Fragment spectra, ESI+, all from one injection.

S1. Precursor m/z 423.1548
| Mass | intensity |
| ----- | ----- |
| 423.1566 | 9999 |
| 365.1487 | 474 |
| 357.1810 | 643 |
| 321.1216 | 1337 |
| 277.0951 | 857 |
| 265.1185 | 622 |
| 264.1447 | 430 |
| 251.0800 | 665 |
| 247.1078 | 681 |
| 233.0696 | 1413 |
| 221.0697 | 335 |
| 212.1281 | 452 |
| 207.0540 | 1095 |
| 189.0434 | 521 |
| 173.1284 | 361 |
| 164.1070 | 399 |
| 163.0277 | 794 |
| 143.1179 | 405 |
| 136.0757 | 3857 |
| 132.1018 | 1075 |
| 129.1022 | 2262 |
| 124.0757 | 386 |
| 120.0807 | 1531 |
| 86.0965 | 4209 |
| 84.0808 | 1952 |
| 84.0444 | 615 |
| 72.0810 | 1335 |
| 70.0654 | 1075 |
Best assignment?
Small ions: 164.1070 C10H14NO+, 143.1179 C7H15N2O+, 136.0757 C8H10NO+, 132.1018 C6H14NO2+, 124.0757 C7H10NO+, 120.0807 C8H10N+, 86.0965 C5H12N+, 84.0808 C5H10N+, 84.0444 C4H6NO+, 72.0810 C4H10N+, 70.0654 C4H8N+. Often a marker: 136.0757 (tyrosine immonium), 120.0807 (phenylalanine immonium), 86.0965 (leucine or isoleucine immonium); isomers are possible. RT 2.5 min.

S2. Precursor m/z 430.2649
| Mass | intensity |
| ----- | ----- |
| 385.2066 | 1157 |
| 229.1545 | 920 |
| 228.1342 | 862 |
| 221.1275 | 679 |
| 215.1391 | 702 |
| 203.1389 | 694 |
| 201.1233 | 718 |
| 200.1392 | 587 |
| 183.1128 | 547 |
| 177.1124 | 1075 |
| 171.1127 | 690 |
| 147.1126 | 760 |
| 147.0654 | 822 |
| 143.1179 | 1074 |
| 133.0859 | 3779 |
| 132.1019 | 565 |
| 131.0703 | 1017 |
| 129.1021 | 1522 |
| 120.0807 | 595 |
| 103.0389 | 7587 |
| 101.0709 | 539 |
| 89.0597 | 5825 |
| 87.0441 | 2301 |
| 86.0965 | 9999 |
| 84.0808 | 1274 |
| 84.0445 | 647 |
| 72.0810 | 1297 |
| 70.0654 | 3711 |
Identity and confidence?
Tentative composition C18H40NO10+. Estimated probability 0.83. RT 2.5 min.
Peak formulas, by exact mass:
- 87.0441 C4H7O2+
- 89.0597 C4H9O2+
- 103.0389 C4H7O3+
- 131.0703 C6H11O3+
- 133.0859 C6H13O3+
- 147.0654 C6H11O4+
- 177.1124 C8H17O4+
- 385.2066 C16H33O10+ loss of C2H7N

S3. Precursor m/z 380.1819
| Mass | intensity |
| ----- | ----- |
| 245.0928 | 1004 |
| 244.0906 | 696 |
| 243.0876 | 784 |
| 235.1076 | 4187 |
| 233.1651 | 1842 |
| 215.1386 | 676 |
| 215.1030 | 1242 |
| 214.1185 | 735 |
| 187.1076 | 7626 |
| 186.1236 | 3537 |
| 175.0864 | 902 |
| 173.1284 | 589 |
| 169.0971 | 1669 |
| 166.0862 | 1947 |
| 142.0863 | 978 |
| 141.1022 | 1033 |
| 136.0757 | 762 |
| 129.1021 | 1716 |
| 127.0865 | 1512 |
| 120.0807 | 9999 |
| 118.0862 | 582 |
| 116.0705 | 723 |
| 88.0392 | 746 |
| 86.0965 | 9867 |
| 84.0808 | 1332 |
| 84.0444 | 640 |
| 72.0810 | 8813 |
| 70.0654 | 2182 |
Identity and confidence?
Tentatively Val-Asp-Phe, CC(C)C(N)C(=O)NC(CC(=O)O)C(=O)NC(Cc1ccccc1)C(=O)O or a related isomer (C18H25N3O6, [M+H]+). Estimated probability 0.55. RT 2.5 min.
Peak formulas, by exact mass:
- 70.0654 C4H8N+
- 72.0810 C4H10N+
- 84.0444 C4H6NO+
- 84.0808 C5H10N+
- 86.0965 C5H12N+
- 88.0392 C3H6NO2+
- 116.0705 C5H10NO2+
- 118.0862 C5H12NO2+
- 120.0807 C8H10N+
- 127.0865 C6H11N2O+
- 129.1021 C6H13N2O+
- 136.0757 C8H10NO+
- 141.1022 C7H13N2O+
- 142.0863 C7H12NO2+
- 166.0862 C9H12NO2+
- 169.0971 C8H13N2O2+
- 173.1284 C8H17N2O2+
- 175.0864 C10H11N2O+
- 186.1236 C8H16N3O2+ loss of C10H10O4
- 187.1076 C8H15N2O3+ loss of C10H11NO3
- 214.1185 C9H16N3O3+ loss of C9H10O3
- 215.1030 C9H15N2O4+ loss of C9H11NO2
- 215.1386 C10H19N2O3+ loss of C8H7NO3
- 233.1651 C14H21N2O+ loss of C4H5NO5
- 235.1076 C12H15N2O3+ loss of C6H11NO3
- 243.0876 C11H15O6+ loss of C7H11N3
- 245.0928 C13H13N2O3+ loss of C5H13NO3
Possible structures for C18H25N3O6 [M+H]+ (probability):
- 0.55 Val-Asp-Phe, CC(C)C(N)C(=O)NC(CC(=O)O)C(=O)NC(Cc1ccccc1)C(=O)O
- 0.45 none of these

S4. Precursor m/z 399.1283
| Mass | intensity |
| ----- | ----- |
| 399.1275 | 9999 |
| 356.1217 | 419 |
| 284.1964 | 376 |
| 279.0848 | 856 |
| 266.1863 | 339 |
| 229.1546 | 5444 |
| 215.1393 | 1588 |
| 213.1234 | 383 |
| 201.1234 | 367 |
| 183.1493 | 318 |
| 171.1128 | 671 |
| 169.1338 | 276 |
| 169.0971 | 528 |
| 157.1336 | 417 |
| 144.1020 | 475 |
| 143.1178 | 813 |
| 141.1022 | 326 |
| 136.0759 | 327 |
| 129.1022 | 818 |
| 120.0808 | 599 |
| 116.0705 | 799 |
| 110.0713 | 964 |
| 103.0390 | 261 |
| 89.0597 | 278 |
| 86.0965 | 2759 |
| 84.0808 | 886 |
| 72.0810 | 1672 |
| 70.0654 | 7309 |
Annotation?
Tentatively Riboflavin, Cc1cc2nc3c(=O)[nH]c(=O)nc-3n(CC(O)C(O)C(O)CO)c2cc1C or a related isomer (C17H20N4O6, [M+Na]+). This ion alone may not settle the call. Estimated probability 0.58. RT 2.5 min.
Peak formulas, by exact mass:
- 70.0654 C4H8N+
- 72.0810 C4H10N+
- 84.0808 C5H10N+
- 86.0965 C5H12N+
- 110.0713 C5H8N3+
- 116.0705 C5H10NO2+
- 120.0808 C8H10N+
- 129.1022 C6H13N2O+
- 136.0759 C8H10NO+
- 141.1022 C7H13N2O+
- 143.1178 C7H15N2O+
- 144.1020 C7H14NO2+
- 169.0971 C8H13N2O2+
- 171.1128 C8H15N2O2+
- 201.1234 C9H17N2O3+ loss of C8H3N2NaO3
- 213.1234 C10H17N2O3+ loss of C7H3N2NaO3
- 356.1217 C16H19N3NaO5+ loss of HNCO
- 399.1275 C17H20N4NaO6+ (precursor)

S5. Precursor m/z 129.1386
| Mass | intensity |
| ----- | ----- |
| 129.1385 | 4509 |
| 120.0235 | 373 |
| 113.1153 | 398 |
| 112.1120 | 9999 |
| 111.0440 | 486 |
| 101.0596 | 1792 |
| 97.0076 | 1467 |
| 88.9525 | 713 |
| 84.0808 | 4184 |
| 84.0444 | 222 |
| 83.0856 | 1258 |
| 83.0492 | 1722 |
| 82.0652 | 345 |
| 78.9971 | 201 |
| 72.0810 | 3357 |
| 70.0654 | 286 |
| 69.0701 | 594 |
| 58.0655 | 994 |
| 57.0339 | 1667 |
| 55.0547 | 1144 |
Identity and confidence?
Ion C7H17N2+, likely [M+H]+ of C7H16N2; structure open. Estimated probability 0.87. RT 2.5 min.
Peak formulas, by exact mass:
- 55.0547 C4H7+ loss of C3H10N2
- 58.0655 C3H8N+ loss of C4H9N
- 69.0701 C5H9+ loss of C2H8N2
- 72.0810 C4H10N+ loss of C3H7N
- 83.0856 C6H11+ loss of CH6N2
- 84.0808 C5H10N+ loss of C2H7N
- 112.1120 C7H14N+ loss of NH3
- 129.1385 C7H17N2+ (precursor)

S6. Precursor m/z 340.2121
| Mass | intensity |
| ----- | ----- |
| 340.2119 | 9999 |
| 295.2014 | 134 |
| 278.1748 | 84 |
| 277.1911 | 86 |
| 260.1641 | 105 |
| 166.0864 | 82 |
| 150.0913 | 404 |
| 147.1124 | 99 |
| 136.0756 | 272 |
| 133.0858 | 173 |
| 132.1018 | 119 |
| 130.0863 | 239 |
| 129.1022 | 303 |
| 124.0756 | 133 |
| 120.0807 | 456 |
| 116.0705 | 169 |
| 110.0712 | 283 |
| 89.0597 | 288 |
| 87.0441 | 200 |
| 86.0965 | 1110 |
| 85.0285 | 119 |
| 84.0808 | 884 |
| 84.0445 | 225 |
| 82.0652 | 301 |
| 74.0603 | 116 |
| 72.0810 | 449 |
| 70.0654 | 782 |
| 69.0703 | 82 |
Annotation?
Tentative composition C18H30NO5+. This ion alone may not settle the call. Estimated probability 0.62. RT 2.5 min.
Peak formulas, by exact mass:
- 69.0703 C5H9+
- 70.0654 C4H8N+
- 72.0810 C4H10N+
- 74.0603 C3H8NO+
- 82.0652 C5H8N+
- 84.0445 C4H6NO+
- 84.0808 C5H10N+
- 85.0285 C4H5O2+
- 86.0965 C5H12N+
- 87.0441 C4H7O2+
- 116.0705 C5H10NO2+
- 120.0807 C8H10N+
- 124.0756 C7H10NO+
- 130.0863 C6H12NO2+
- 132.1018 C6H14NO2+
- 136.0756 C8H10NO+
- 150.0913 C9H12NO+ loss of C9H18O4
- 166.0864 C9H12NO2+ loss of C9H18O3
- 260.1641 C16H22NO2+ loss of C2H8O3
- 278.1748 C16H24NO3+ loss of C2H6O2
- 340.2119 C18H30NO5+ (precursor)

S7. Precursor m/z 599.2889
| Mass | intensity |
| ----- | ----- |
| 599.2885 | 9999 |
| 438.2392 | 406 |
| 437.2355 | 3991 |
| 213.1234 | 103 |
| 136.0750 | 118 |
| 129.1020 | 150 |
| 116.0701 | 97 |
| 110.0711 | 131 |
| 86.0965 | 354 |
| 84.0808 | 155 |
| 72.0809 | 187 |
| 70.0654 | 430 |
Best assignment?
Mass differences fit C6H10O5 to 437.2355. Small ions: 86.0965 C5H12N+, 70.0654 C4H8N+. RT 2.5 min.

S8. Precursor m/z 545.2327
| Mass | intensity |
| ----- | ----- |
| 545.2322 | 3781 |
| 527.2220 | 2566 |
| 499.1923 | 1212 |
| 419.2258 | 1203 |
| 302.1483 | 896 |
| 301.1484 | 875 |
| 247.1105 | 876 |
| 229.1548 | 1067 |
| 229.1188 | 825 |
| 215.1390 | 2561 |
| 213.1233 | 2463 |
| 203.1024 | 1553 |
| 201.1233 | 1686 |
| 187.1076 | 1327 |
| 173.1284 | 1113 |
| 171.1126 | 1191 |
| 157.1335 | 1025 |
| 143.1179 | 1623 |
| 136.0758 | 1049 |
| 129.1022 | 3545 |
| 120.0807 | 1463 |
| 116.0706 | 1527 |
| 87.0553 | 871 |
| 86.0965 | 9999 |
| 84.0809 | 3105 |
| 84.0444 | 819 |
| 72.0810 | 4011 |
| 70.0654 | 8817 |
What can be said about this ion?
Mass differences fit H2O to 527.2220, C2H6O to 499.1923. Small ions: 157.1335 C8H17N2O+, 143.1179 C7H15N2O+, 136.0758 C8H10NO+, 129.1022 C6H13N2O+, 120.0807 C8H10N+, 116.0706 C5H10NO2+, 87.0553 C3H7N2O+, 86.0965 C5H12N+, 84.0809 C5H10N+, 84.0444 C4H6NO+, 72.0810 C4H10N+, 70.0654 C4H8N+. Often a marker: 86.0965 (leucine or isoleucine immonium), 84.0809 (lysine or pipecolate immonium), 70.0654 (proline immonium); isomers are possible. Formula candidates: C24H37N2O12+ (score 0.40, explains 100%). RT 2.5 min.

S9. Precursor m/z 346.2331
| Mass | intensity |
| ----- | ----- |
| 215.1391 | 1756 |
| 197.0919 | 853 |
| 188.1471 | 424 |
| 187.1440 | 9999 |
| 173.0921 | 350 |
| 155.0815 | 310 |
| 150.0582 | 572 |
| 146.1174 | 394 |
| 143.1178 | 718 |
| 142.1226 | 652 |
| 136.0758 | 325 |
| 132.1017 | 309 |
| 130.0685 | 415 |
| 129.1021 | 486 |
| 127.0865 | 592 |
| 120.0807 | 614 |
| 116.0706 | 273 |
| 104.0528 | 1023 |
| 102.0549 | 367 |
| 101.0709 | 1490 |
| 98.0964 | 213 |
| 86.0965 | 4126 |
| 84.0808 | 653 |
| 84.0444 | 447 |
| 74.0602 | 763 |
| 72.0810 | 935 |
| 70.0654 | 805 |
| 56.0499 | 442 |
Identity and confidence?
Tentatively Thr-Leu-Ile, CCC(C)C(NC(=O)C(CC(C)C)NC(=O)C(N)C(C)O)C(=O)O or a related isomer (C16H31N3O5, [M+H]+). Estimated probability 0.52. RT 2.5 min.
Peak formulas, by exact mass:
- 56.0499 C3H6N+
- 70.0654 C4H8N+
- 72.0810 C4H10N+
- 74.0602 C3H8NO+
- 84.0444 C4H6NO+
- 84.0808 C5H10N+
- 86.0965 C5H12N+
- 101.0709 C4H9N2O+
- 120.0807 C8H10N+
- 127.0865 C6H11N2O+
- 129.1021 C6H13N2O+
- 142.1226 C8H16NO+
- 143.1178 C7H15N2O+
- 187.1440 C9H19N2O2+ loss of C7H13NO3
- 215.1391 C10H19N2O3+ loss of C6H13NO2
Possible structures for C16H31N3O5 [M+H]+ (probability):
- 0.13 Thr-Ile-Ile, CCC(C)C(NC(=O)C(NC(=O)C(N)C(C)O)C(C)CC)C(=O)O
- 0.07 Thr-Ile-Leu, CCC(C)C(NC(=O)C(N)C(C)O)C(=O)NC(CC(C)C)C(=O)O
- 0.05 Thr-Leu-Ile, CCC(C)C(NC(=O)C(CC(C)C)NC(=O)C(N)C(C)O)C(=O)O
- 0.75 none of these

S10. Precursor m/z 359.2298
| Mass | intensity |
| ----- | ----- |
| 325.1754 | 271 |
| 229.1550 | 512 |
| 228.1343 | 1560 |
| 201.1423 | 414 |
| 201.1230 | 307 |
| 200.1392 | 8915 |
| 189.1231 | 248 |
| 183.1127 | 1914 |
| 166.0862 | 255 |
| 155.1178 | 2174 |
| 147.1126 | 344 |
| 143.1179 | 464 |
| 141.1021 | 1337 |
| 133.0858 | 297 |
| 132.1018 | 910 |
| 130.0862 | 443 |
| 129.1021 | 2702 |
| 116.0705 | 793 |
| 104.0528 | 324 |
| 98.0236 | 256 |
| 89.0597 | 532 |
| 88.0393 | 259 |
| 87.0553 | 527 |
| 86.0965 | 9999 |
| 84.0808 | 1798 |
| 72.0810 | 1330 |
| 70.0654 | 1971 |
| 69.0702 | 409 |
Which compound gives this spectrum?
Tentatively Asn-Leu-Ile, CCC(C)C(NC(=O)C(CC(C)C)NC(=O)C(N)CC(N)=O)C(=O)O or a related isomer (C16H30N4O5, [M+H]+). Estimated probability 0.51. RT 2.5 min.
Peak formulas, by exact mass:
- 69.0702 C5H9+
- 70.0654 C4H8N+
- 72.0810 C4H10N+
- 84.0808 C5H10N+
- 86.0965 C5H12N+
- 87.0553 C3H7N2O+
- 89.0597 C4H9O2+
- 116.0705 C5H10NO2+
- 129.1021 C6H13N2O+
- 130.0862 C6H12NO2+
- 132.1018 C6H14NO2+
- 141.1021 C7H13N2O+
- 143.1179 C7H15N2O+
- 155.1178 C8H15N2O+
- 183.1127 C9H15N2O2+ loss of C7H16N2O3
- 200.1392 C9H18N3O2+ loss of C7H13NO3
- 228.1343 C10H18N3O3+ loss of C6H13NO2
- 229.1550 C11H21N2O3+ loss of C5H10N2O2
Possible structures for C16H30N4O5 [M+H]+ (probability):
- 0.10 Asn-Ile-Ile, CCC(C)C(NC(=O)C(NC(=O)C(N)CC(N)=O)C(C)CC)C(=O)O
- 0.04 Asn-Ile-Leu, CCC(C)C(NC(=O)C(N)CC(N)=O)C(=O)NC(CC(C)C)C(=O)O
- 0.04 Asn-Leu-Ile, CCC(C)C(NC(=O)C(CC(C)C)NC(=O)C(N)CC(N)=O)C(=O)O
- 0.82 none of these

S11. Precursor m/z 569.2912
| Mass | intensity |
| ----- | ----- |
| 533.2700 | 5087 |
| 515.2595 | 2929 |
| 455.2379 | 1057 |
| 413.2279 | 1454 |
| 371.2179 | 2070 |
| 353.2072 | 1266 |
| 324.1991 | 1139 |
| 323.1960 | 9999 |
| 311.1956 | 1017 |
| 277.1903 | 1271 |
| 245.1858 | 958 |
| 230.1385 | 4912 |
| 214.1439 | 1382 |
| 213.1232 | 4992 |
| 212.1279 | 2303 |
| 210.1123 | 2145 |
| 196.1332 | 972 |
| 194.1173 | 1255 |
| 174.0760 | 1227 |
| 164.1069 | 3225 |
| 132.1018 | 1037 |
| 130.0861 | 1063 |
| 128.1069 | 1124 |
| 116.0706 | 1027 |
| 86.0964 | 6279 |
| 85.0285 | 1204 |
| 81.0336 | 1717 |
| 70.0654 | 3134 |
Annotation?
Mass differences fit 2 H2O to 533.2700, 3 H2O to 515.2595. Small ions: 164.1069 C10H14NO+, 132.1018 C6H14NO2+, 116.0706 C5H10NO2+, 86.0964 C5H12N+, 85.0285 C4H5O2+, 81.0336 C5H5O+, 70.0654 C4H8N+. Often a marker: 86.0964 (leucine or isoleucine immonium), 70.0654 (proline immonium); isomers are possible. RT 2.5 min.

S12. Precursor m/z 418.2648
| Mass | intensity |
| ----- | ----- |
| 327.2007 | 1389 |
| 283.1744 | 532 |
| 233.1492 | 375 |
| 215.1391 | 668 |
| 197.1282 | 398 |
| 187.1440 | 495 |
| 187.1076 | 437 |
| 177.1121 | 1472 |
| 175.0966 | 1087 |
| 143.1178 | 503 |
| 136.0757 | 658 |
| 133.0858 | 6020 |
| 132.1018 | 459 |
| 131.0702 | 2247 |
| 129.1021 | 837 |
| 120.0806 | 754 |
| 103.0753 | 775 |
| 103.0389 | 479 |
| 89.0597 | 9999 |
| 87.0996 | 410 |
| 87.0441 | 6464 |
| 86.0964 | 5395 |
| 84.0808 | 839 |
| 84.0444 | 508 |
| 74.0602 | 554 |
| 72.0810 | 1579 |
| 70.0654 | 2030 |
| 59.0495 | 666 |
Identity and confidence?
Tentative composition C17H40NO10+. Estimated probability 0.81. RT 2.5 min.
Peak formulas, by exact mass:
- 59.0495 C3H7O+
- 87.0441 C4H7O2+
- 89.0597 C4H9O2+
- 103.0389 C4H7O3+
- 103.0753 C5H11O2+
- 131.0702 C6H11O3+
- 133.0858 C6H13O3+
- 175.0966 C8H15O4+
- 177.1121 C8H17O4+
- 283.1744 C12H27O7+ loss of C5H13NO3
- 327.2007 C14H31O8+ loss of C3H9NO2

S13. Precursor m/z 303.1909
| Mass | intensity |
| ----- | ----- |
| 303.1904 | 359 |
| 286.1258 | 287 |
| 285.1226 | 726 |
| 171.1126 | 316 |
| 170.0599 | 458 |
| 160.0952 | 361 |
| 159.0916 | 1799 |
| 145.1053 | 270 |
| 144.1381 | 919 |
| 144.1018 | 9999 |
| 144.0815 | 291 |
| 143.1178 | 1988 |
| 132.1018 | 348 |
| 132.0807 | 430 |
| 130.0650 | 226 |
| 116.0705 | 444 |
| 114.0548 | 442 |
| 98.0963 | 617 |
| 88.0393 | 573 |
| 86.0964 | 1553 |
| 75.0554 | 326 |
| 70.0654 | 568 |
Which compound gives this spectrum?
Ion C14H27N2O5+, likely [M+H]+ of C14H26N2O5; structure open. Class: Carboxylic acids and derivatives. Estimated probability 0.90. RT 2.5 min.
Peak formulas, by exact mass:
- 70.0654 C4H8N+
- 86.0964 C5H12N+
- 88.0393 C3H6NO2+
- 98.0963 C6H12N+
- 114.0548 C5H8NO2+ loss of C9H19NO3
- 116.0705 C5H10NO2+ loss of C9H17NO3
- 132.0807 C9H10N+ loss of C5H17NO5
- 143.1178 C7H15N2O+ loss of C7H12O4
- 144.1018 C7H14NO2+ loss of C7H13NO3
- 144.1381 C8H18NO+ loss of C6H9NO4
- 159.0916 C10H11N2+ loss of C4H16O5
- 303.1904 C14H27N2O5+ (precursor)

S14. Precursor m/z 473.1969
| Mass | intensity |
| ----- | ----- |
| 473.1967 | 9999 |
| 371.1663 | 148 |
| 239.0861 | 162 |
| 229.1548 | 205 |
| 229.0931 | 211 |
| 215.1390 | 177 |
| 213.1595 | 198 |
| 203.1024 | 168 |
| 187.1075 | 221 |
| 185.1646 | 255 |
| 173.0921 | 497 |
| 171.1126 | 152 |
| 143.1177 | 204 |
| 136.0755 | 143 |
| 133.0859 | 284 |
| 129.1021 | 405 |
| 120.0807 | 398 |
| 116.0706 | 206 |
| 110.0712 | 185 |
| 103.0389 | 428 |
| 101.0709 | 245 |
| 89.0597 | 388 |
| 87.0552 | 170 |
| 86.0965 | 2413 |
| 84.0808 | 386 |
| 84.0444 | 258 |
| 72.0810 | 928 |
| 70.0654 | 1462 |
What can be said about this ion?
Formula candidates: C17H33N2O13+ (score 0.51, explains 93%). Assuming C17H33N2O13+: fragment formulas: 371.1663 C13H27N2O10+, 229.1548 C11H21N2O3+, 215.1390 C10H19N2O3+, 213.1595 C11H21N2O2+, 203.1024 C8H15N2O4+, 187.1075 C8H15N2O3+, 185.1646 C10H21N2O+, 173.0921 C7H13N2O3+, 171.1126 C8H15N2O2+, 143.1177 C7H15N2O+, 136.0755 C8H10NO+, 133.0859 C6H13O3+, 129.1021 C6H13N2O+, 120.0807 C8H10N+, 116.0706 C5H10NO2+, 103.0389 C4H7O3+, 101.0709 C4H9N2O+, 89.0597 C4H9O2+, 87.0552 C3H7N2O+, 86.0965 C5H12N+, 84.0808 C5H10N+, 84.0444 C4H6NO+, 72.0810 C4H10N+, 70.0654 C4H8N+. RT 2.5 min.

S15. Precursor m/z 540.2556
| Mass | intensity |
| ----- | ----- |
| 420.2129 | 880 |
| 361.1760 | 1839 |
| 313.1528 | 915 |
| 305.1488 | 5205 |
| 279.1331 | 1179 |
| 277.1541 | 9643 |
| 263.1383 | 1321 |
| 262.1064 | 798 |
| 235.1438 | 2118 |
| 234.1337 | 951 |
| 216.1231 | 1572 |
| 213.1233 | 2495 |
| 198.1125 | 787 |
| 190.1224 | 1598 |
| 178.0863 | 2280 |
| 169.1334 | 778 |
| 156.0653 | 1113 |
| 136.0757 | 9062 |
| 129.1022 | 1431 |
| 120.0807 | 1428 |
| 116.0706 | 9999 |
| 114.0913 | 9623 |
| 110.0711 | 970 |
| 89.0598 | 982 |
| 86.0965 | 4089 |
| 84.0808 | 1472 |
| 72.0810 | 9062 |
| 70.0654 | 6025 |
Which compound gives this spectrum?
Ion C25H38N3O10+, likely [M+H]+ of C25H37N3O10; structure open. Estimated probability 0.70. RT 2.5 min.
Peak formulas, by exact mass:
- 70.0654 C4H8N+
- 72.0810 C4H10N+
- 84.0808 C5H10N+
- 86.0965 C5H12N+
- 89.0598 C4H9O2+
- 110.0711 C5H8N3+
- 114.0913 C6H12NO+
- 116.0706 C5H10NO2+
- 120.0807 C8H10N+
- 129.1022 C6H13N2O+
- 136.0757 C8H10NO+
- 156.0653 C7H10NO3+
- 169.1334 C9H17N2O+
- 178.0863 C10H12NO2+
- 190.1224 C12H16NO+
- 198.1125 C10H16NO3+
- 213.1233 C10H17N2O3+
- 216.1231 C10H18NO4+
- 234.1337 C10H20NO5+
- 235.1438 C13H19N2O2+
- 262.1064 C14H16NO4+
- 263.1383 C14H19N2O3+
- 277.1541 C15H21N2O3+
- 279.1331 C14H19N2O4+
- 305.1488 C16H21N2O4+
- 361.1760 C19H25N2O5+ loss of C6H13NO5
- 420.2129 C21H30N3O6+ loss of C4H8O4

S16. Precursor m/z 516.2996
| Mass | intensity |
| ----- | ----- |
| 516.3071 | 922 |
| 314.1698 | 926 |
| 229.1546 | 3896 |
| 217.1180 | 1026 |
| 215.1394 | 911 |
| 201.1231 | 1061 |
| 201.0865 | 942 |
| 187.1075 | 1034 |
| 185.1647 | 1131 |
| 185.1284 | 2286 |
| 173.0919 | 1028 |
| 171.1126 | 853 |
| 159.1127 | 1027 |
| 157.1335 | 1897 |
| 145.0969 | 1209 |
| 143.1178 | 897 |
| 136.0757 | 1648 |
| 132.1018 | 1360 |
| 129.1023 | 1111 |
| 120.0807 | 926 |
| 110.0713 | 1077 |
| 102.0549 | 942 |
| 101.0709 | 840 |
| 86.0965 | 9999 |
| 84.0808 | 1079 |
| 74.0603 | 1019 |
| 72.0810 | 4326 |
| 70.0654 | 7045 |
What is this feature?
Ion C23H42N5O8+, likely [M+H]+ of C23H41N5O8; structure open. This scan alone may not settle the call. Estimated probability 0.77. RT 2.5 min.
Peak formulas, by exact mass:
- 70.0654 C4H8N+
- 72.0810 C4H10N+
- 74.0603 C3H8NO+
- 84.0808 C5H10N+
- 86.0965 C5H12N+
- 101.0709 C4H9N2O+
- 102.0549 C4H8NO2+
- 110.0713 C5H8N3+
- 120.0807 C8H10N+
- 129.1023 C6H13N2O+
- 132.1018 C6H14NO2+
- 136.0757 C8H10NO+
- 143.1178 C7H15N2O+
- 145.0969 C6H13N2O2+
- 157.1335 C8H17N2O+
- 159.1127 C7H15N2O2+
- 171.1126 C8H15N2O2+
- 173.0919 C7H13N2O3+
- 185.1284 C9H17N2O2+
- 185.1647 C10H21N2O+
- 187.1075 C8H15N2O3+
- 201.0865 C8H13N2O4+
- 201.1231 C9H17N2O3+
- 215.1394 C10H19N2O3+
- 217.1180 C9H17N2O4+
- 229.1546 C11H21N2O3+
- 314.1698 C14H24N3O5+
- 516.3071 C23H42N5O8+ (precursor)

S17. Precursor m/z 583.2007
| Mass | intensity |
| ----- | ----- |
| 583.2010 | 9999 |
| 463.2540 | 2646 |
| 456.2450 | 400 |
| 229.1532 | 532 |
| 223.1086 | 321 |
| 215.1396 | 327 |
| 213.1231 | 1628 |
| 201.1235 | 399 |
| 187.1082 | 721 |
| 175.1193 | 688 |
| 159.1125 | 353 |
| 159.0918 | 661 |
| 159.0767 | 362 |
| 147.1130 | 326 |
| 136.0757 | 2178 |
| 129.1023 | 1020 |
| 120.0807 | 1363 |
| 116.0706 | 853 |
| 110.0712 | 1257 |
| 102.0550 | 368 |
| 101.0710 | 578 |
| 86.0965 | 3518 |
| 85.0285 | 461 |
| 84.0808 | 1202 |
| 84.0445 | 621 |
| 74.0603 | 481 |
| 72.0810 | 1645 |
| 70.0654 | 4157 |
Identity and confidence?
Small ions: 159.0918 C10H11N2+, 159.0767 C6H11N2O3+, 147.1130 C6H15N2O2+, 136.0757 C8H10NO+, 129.1023 C6H13N2O+, 120.0807 C8H10N+, 116.0706 C5H10NO2+, 110.0712 C5H8N3+, 102.0550 C4H8NO2+, 101.0710 C4H9N2O+, 86.0965 C5H12N+, 85.0285 C4H5O2+, 84.0808 C5H10N+, 84.0445 C4H6NO+, 74.0603 C3H8NO+, 72.0810 C4H10N+, 70.0654 C4H8N+. Often a marker: 159.0918 (tryptophan immonium), 136.0757 (tyrosine immonium), 120.0807 (phenylalanine immonium); isomers are possible. RT 2.5 min.

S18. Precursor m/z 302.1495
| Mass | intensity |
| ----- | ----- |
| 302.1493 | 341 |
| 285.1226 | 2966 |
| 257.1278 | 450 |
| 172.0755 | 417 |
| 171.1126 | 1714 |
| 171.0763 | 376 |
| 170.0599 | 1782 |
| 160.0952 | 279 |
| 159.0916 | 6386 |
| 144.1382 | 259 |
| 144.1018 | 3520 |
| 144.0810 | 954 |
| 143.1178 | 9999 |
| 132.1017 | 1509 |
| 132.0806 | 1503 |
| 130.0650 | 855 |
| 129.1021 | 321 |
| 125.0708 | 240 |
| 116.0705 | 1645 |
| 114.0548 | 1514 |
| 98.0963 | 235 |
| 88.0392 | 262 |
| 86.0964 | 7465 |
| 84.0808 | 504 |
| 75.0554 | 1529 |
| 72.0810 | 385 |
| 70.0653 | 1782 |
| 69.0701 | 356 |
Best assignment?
[M+H]+ of C16H19N3O3; probably trp-pro, NC(Cc1c[nH]c2ccccc12)C(=O)N1CCCC1C(=O)O or a near isomer. Estimated probability 0.79. RT 2.5 min.
Peak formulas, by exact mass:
- 70.0653 C4H8N+
- 75.0554 C2H7N2O+
- 84.0808 C5H10N+
- 86.0964 C5H12N+
- 114.0548 C5H8NO2+ loss of C11H12N2O
- 116.0705 C5H10NO2+ loss of C11H10N2O
- 130.0650 C9H8N+ loss of C7H12N2O3
- 132.0806 C9H10N+ loss of C7H10N2O3
- 132.1017 C6H14NO2+ loss of C10H6N2O
- 143.1178 C7H15N2O+ loss of C9H5NO2
- 144.0810 C10H10N+ loss of C6H10N2O3
- 144.1018 C7H14NO2+ loss of C9H6N2O
- 159.0916 C10H11N2+ loss of C6H9NO3
- 170.0599 C11H8NO+ loss of C5H12N2O2
- 171.1126 C8H15N2O2+ loss of C8H5NO
- 172.0755 C11H10NO+ loss of C5H10N2O2
- 257.1278 C15H17N2O2+ loss of CH3NO
- 285.1226 C16H17N2O3+ loss of NH3
- 302.1493 C16H20N3O3+ (precursor)
Possible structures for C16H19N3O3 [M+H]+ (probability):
- 0.79 trp-pro, NC(Cc1c[nH]c2ccccc12)C(=O)N1CCCC1C(=O)O
- 0.21 none of these

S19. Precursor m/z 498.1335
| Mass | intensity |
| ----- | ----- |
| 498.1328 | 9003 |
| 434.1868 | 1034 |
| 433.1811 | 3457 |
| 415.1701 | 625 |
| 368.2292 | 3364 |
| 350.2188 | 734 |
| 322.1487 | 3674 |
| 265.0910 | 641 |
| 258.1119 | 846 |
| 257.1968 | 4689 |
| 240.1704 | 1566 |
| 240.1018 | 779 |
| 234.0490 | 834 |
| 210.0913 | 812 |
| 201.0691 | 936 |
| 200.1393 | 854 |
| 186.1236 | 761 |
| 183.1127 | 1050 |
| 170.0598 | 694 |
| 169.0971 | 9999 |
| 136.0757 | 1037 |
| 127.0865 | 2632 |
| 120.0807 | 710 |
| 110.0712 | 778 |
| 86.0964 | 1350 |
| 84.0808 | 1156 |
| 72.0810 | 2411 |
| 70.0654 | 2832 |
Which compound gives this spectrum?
Small ions: 136.0757 C8H10NO+, 120.0807 C8H10N+, 110.0712 C5H8N3+, 86.0964 C5H12N+, 84.0808 C5H10N+, 72.0810 C4H10N+, 70.0654 C4H8N+. Often a marker: 70.0654 (proline immonium); isomers are possible. RT 2.5 min.

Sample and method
Species: Homo sapiens
Instrument: Q Exactive
Study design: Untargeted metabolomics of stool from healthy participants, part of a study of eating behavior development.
Clinical group: healthy
Material: stool
Extract: ethanol-water (9:1)
Method: C18 RP-UHPLC, Q Exactive, positive mode
Title: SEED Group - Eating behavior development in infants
Tags: Metabolomics
MassIVE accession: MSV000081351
